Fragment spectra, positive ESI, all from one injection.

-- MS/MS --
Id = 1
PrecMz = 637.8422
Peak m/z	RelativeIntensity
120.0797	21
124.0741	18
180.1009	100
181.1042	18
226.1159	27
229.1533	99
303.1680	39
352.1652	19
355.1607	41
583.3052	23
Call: No formula scored well. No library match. Observed at 5.4 min.

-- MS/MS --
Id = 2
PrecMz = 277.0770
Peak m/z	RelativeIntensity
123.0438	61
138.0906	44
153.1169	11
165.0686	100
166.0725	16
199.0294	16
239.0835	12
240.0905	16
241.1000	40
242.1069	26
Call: Precursor loses HCl to 241.1000, C6H6 to 199.0294. No formula scored well. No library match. Observed at 5.4 min.

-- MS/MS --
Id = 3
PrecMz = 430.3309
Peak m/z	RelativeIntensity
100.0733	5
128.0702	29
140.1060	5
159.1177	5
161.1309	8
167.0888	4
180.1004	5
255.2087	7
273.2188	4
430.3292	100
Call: Ion formula C27H44NO3+; adduct and structure open. This scan alone may not settle the call. Observed at 5.5 min.

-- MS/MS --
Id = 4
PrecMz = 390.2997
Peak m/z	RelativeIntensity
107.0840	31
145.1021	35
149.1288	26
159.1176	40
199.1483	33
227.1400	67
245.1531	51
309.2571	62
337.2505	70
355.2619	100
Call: Ion formula probably C24H40NO3+. This scan alone may not settle the call. Observed at 5.5 min.

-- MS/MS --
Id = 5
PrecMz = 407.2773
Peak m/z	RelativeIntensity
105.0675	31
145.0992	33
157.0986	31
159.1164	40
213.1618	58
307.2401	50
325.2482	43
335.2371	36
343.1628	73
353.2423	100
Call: Precursor loses 3 H2O to 353.2423. No formula scored well. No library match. Observed at 5.5 min.

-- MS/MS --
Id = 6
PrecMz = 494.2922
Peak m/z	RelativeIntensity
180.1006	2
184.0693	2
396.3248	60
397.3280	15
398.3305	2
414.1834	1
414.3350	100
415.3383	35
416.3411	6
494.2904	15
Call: Ion formula probably C27H44NO5S+. This scan alone may not settle the call. Observed at 5.5 min.

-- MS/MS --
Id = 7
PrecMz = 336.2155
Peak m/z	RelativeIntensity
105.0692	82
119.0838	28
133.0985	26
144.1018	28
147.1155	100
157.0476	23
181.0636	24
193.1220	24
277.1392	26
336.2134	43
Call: Precursor loses C3H9N to 277.1392. No formula scored well. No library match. Observed at 5.5 min.

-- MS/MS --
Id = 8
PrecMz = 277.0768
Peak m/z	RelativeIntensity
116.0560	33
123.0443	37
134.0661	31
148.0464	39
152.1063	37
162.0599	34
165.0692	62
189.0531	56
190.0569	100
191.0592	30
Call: No formula scored well. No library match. Observed at 5.6 min.

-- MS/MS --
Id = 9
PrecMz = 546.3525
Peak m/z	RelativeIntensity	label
110.0712	9	C5H8N3+
156.0760	29	C6H10N3O2+
180.1013	4	C10H14NO2+
189.0533	22
274.1425	100
275.1450	20
492.3204	9
510.3318	9	C30H44N3O4+ loss of 2 H2O
528.3419	7	C30H46N3O5+ loss of H2O
546.3513	23	C30H48N3O6+ precursor
Call: [M+H]+ of C30H47N3O6; probably His-CA, CC(CCC(=O)NC(Cc1cnc[nH]1)C(=O)O)C1CCC2C3C(O)CC4CC(O)CCC4(C)C3CC(O)C12C or a near isomer. This scan alone may not settle the call. Observed at 5.6 min.
Structure candidates for C30H47N3O6 [M+H]+, most likely first: CC(CCC(=O)O)C1CCC2C3C(O)CC4CC(NC(Cc5cnc[nH]5)C(=O)O)CCC4(C)C3CC(O)C12C: 23%; His-CA, CC(CCC(=O)NC(Cc1cnc[nH]1)C(=O)O)C1CCC2C3C(O)CC4CC(O)CCC4(C)C3CC(O)C12C: 20%; CC(CCC(=O)c1ncc(CC(N)C(=O)O)[nH]1)C1CCC2C3C(O)CC4CC(O)CCC4(C)C3CC(O)C12C: 4%; none of these: 53%

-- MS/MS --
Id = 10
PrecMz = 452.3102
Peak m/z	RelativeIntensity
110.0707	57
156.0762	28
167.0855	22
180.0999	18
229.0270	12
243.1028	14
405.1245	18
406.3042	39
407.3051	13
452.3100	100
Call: Precursor loses CH2O2 to 406.3042. No formula scored well. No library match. Observed at 5.6 min.

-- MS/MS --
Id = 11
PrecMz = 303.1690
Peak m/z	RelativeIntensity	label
120.0818	33	C8H10N+
121.0870	12
122.0610	9	C7H8NO+
124.0733	15
136.0757	14	C8H10NO+
138.0922	18	C8H12NO+
162.0894	11
164.0692	20
171.0454	8
180.1009	100
Call: Ion formula probably C12H23N4O5+. Possibly formed in the source. Observed at 5.7 min.

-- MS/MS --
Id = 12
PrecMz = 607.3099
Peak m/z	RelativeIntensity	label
180.1007	100
181.1045	16
182.0809	6	C9H12NO3+
301.1531	68
302.1559	11
303.1689	17
317.1474	25	C12H21N4O6+
318.1503	8
347.1566	8	C13H23N4O7+
484.2389	6
Call: Likely formula C33H42N4O7 ([M+H]+, ion C33H43N4O7+). Likely class: Tetrapyrroles and derivatives. Observed at 5.7 min.

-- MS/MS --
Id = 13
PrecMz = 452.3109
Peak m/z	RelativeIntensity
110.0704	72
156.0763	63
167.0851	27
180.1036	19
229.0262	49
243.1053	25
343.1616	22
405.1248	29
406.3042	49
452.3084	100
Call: Precursor loses CH2O2 to 406.3042. No formula scored well. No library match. Observed at 5.7 min.

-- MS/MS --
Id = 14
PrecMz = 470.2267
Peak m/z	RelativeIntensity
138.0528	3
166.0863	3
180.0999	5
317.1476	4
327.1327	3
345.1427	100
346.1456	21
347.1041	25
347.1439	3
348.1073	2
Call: Ion formula probably C23H36NO7S+. This ion alone may not settle the call. Much of the strong signal is not assigned to this ion. Observed at 5.7 min.

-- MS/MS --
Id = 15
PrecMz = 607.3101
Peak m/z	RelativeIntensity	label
124.0758	5	C7H10NO+
180.1007	100
181.1036	13
257.1631	6	C11H21N4O3+
301.1536	22
302.1572	7
303.1689	32
304.1734	6
315.1315	11	C12H19N4O6+
317.1464	15	C12H21N4O6+
Call: Likely formula C33H42N4O7 ([M+H]+, ion C33H43N4O7+). Likely class: Tetrapyrroles and derivatives. Observed at 5.7 min.

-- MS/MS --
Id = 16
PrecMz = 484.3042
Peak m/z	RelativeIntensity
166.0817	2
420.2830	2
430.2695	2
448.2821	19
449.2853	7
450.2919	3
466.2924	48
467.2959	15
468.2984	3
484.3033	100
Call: Ion formula probably C29H42NO5+. This scan alone may not settle the call. Observed at 5.7 min.

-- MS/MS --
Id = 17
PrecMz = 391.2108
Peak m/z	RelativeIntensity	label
105.0694	41
173.1304	41
185.0945	44	C11H14NaO+
187.1102	37	C11H16NaO+
209.1307	35
265.1554	63
280.1802	100
281.1832	38
353.2433	55
371.2520	49
Call: Ion formula probably C20H32NaO6+. This spectrum alone may not be enough to confirm it. Observed at 5.7 min.

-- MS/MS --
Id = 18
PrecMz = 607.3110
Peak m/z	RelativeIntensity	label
124.0746	6
180.1008	100
181.1040	13
182.0800	4
301.1534	8
303.1690	55
304.1717	11
315.1318	4
347.1566	3
482.2284	5	C26H32N3O6+
Call: Likely formula C33H42N4O7 ([M+H]+, ion C33H43N4O7+). Likely class: Tetrapyrroles and derivatives. Observed at 5.8 min.

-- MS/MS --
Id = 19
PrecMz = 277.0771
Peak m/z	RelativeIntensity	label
165.0690	100	C13H9+
166.0728	19
199.0306	20	C13H8Cl+ loss of C6H6
201.0266	7
215.0838	5
239.0839	9
240.0911	6
241.1004	44	C19H13+ loss of HCl
242.1071	26
277.0782	6	C19H14Cl+ precursor
Call: Tentatively (2-Chlorophenyl)diphenylmethanol, OC(c1ccccc1)(c1ccccc1)c1ccccc1Cl or a related isomer (C19H15ClO, [M+H-H2O]+). Likely class: Triphenyl compounds. Observed at 5.9 min.
Structure candidates for C19H15ClO [M+H-H2O]+, most likely first: (2-Chlorophenyl)diphenylmethanol, OC(c1ccccc1)(c1ccccc1)c1ccccc1Cl: 44%; none of these: 56%

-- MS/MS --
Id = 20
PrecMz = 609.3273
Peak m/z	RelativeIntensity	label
124.0745	6
164.0703	4	C9H10NO2+
180.1011	100
181.1043	12
182.0799	5
287.1375	4	C11H19N4O5+
301.1529	5	C12H21N4O5+
303.1687	45
304.1726	9
484.2427	9	C26H34N3O6+
Call: Likely formula C33H44N4O7 ([M+H]+, ion C33H45N4O7+). Likely class: Tetrapyrroles and derivatives. This scan alone may not settle the call. Observed at 5.9 min.
Structure candidates for C33H44N4O7 [M+H]+, most likely first: CCC1=C(C)C(Cc2[nH]c(Cc3[nH]c(CC4NC(=O)C(C)=C4CCO)c(C)c3CCC(=O)O)c(CCC(=O)O)c2C)NC1=O: 25%; CC=C1C(=O)NC(Cc2[nH]c(Cc3[nH]c(=CC4NC(=O)C(C)C4CC)c(=CO)c3CCC(=O)O)c(CCC(=O)O)c2C)C1C: 3%; CCC1C(=O)NC(Cc2[nH]c(Cc3[nH]c(C=C4NC(=O)C(C)C4CC)c(C)c3CCC(=O)O)c(CCC(=O)O)c2C)C1=CO: 3%; none of these: 69%

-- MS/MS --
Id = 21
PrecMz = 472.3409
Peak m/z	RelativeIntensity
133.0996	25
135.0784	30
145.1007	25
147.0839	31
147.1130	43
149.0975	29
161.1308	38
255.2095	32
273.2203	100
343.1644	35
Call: Ion formula probably C29H46NO4+. This scan alone may not settle the call. Observed at 5.9 min.

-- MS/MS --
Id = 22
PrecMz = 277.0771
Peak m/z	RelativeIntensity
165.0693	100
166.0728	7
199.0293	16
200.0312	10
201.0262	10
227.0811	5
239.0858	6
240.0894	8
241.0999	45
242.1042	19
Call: Precursor loses HCl to 241.0999, C6H6 to 199.0293. Ranked ion formulas (unconfirmed): C14H14ClN2O2+ (score 0.30, explains 72%). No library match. Observed at 5.9 min.

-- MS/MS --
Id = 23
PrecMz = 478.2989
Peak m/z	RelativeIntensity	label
184.0721	3
380.3316	100	C27H42N+ loss of H2O4S
381.3345	30
382.3375	4
398.3414	34	C27H44NO+ loss of SO3
399.3440	9
400.3460	1
478.2989	27	C27H44NO4S+ precursor
Call: Ion formula probably C27H44NO4S+. Likely class: Steroids and steroid derivatives. Observed at 5.9 min.

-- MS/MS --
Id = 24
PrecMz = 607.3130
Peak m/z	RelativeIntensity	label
122.0593	4
164.0696	4
180.1018	100	C10H14NO2+
181.1048	10
182.0800	8
287.1372	4	C11H19N4O5+
301.1540	37
302.1571	7
303.1694	16
484.2438	7	C26H34N3O6+
Call: Likely formula C33H42N4O7 ([M+H]+, ion C33H43N4O7+). Likely class: Tetrapyrroles and derivatives. Observed at 5.9 min.

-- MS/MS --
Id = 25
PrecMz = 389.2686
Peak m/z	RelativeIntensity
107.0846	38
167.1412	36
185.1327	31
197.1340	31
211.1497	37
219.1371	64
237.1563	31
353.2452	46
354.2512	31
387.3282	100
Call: Ion formula C24H37O4+; adduct and structure open. This scan alone may not settle the call. Much of the strong signal is not assigned to this ion. Observed at 5.9 min.

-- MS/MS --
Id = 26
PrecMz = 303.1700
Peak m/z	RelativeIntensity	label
110.0599	15	C6H8NO+
120.0812	53	C8H10N+
121.0855	13
124.0747	14	C7H10NO+
134.0958	25	C9H12N+
136.0756	40	C8H10NO+
138.0924	18	C8H12NO+
164.0694	73
179.0943	35
180.1010	100	C10H14NO2+
Call: Ion formula probably C17H23N2O3+. This scan alone may not settle the call. Observed at 5.9 min.

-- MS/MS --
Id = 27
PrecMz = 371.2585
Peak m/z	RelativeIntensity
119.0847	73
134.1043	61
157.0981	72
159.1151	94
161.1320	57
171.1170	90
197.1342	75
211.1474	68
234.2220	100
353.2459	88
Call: Ion formula probably C24H35O3+. Much of the strong signal is not assigned to this ion. Observed at 5.9 min.

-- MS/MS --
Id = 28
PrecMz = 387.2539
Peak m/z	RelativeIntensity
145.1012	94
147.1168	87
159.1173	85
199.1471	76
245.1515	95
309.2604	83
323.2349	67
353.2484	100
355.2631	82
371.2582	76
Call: Ion formula probably C24H35O4+. Observed at 6.0 min.

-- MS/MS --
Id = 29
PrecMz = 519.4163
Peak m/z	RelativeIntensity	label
109.0998	7
128.1065	16	C7H14NO+
133.0639	8	C9H9O+
145.1335	35	C7H17N2O+
147.1163	7	C11H15+
161.1304	6	C7H17N2O2+
337.2525	9	C19H33N2O3+
501.4039	34	C31H53N2O3+ loss of H2O
502.4107	12
519.4163	100	C31H55N2O4+ precursor
Call: Tentatively CC(=O)NCCCCCNC1CCC2(C)C(C1)CC(O)C1C2CCC2(C)C(C(C)CCC(=O)O)CCC12 or a related isomer (C31H54N2O4, [M+H]+). Likely class: Steroids and steroid derivatives. Observed at 6.0 min.

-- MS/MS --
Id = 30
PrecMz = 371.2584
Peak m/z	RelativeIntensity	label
107.0852	18	C8H11+
119.0844	22
133.1003	21	C10H13+
135.1171	18	C10H15+
145.1006	24	C11H13+
147.1169	20	C11H15+
157.1008	18	C12H13+
159.1165	26	C12H15+
213.1640	30	C16H21+
355.2629	100
Call: Ion formula C24H35O3+; adduct and structure open. Likely class: Steroids and steroid derivatives. Observed at 6.0 min.

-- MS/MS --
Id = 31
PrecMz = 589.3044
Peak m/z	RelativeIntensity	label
346.1922	14	C22H24N3O+
348.2069	28	C22H26N3O+
392.1971	15	C23H26N3O3+
406.2131	23	C24H28N3O3+
421.2361	25
464.2193	100	C26H30N3O5+
465.2254	88	C28H33O6+
466.2316	36
467.2372	11
589.3036	27	C33H41N4O6+ precursor
Call: Likely formula C33H40N4O6 ([M+H]+, ion C33H41N4O6+). Likely class: Tetrapyrroles and derivatives. Observed at 6.1 min.
Structure candidates for C33H40N4O6 [M+H]+, most likely first: CC=C1C(=CC2=NC(=Cc3[nH]c(CC4NC(=O)C(CC)=C4C)c(C)c3CCC(=O)O)C(CCC(=O)O)=C2C)NC(=O)C1C (in silico): 13%; none of these: 87%

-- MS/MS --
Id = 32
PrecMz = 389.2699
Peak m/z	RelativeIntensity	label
145.1024	76	C11H13+
147.1168	49	C11H15+
159.1163	48	C12H15+
161.1327	54	C12H17+
171.1144	57
197.1324	73	C15H17+
353.2450	100
355.2621	97
371.2561	77	C24H35O3+ loss of H2O
372.2646	62
Call: Likely formula C24H36O4 ([M+H]+, ion C24H37O4+). Likely class: Steroids and steroid derivatives. Observed at 6.1 min.

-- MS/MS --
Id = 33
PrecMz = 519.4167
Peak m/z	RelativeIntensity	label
128.1071	11	C7H14NO+
135.1164	3	C10H15+
145.1336	45	C7H17N2O+
146.1366	4
147.1143	4	C6H15N2O2+
247.1676	3	C11H23N2O4+
357.2798	6	C24H37O2+
501.4071	17	C31H53N2O3+ loss of H2O
502.4091	8
519.4167	100	C31H55N2O4+ precursor
Call: [M+H]+ of C31H54N2O4; probably CC(=O)NCCCCCNC1CCC2(C)C(C1)CC(O)C1C2CCC2(C)C(C(C)CCC(=O)O)CCC12 or a near isomer. Likely class: Steroids and steroid derivatives. Observed at 6.1 min.
Structure candidates for C31H54N2O4 [M+H]+, most likely first: CC(=O)NCCCCCNC1CCC2(C)C(C1)CC(O)C1C2CCC2(C)C(C(C)CCC(=O)O)CCC12: 18%; CCC(=O)NCCCCNC1CCC2(C)C(C1)CC(O)C1C2CCC2(C)C(C(C)CCC(=O)O)CCC12 (in silico): 3%; none of these: 79%

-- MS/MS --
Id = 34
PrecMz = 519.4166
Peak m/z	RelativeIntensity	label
128.1075	11	C7H14NO+
145.1332	63	C7H17N2O+
149.1320	6	C11H17+
161.1326	5	C12H17+
180.1057	5
194.1145	6
501.4070	70	C31H53N2O3+ loss of H2O
502.4089	27
503.4154	7
519.4163	100	C31H55N2O4+ precursor
Call: [M+H]+ of C31H54N2O4; probably CC(=O)NCCCCCNC1CCC2(C)C(C1)CC(O)C1C2CCC2(C)C(C(C)CCC(=O)O)CCC12 or a near isomer. Likely class: Steroids and steroid derivatives. Observed at 6.1 min.
Structure candidates for C31H54N2O4 [M+H]+, most likely first: CC(=O)NCCCCCNC1CCC2(C)C(C1)CC(O)C1C2CCC2(C)C(C(C)CCC(=O)O)CCC12: 18%; CCC(=O)NCCCCNC1CCC2(C)C(C1)CC(O)C1C2CCC2(C)C(C(C)CCC(=O)O)CCC12 (in silico): 3%; none of these: 79%

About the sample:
Organisms in the study include: Homo sapiens, Rattus norvegicus
MS platform: maXis
Preparation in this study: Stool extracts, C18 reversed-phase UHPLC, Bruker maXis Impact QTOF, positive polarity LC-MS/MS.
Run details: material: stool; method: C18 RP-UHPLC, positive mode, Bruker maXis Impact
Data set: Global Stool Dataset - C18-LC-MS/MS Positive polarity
Tags: Stool
Accession: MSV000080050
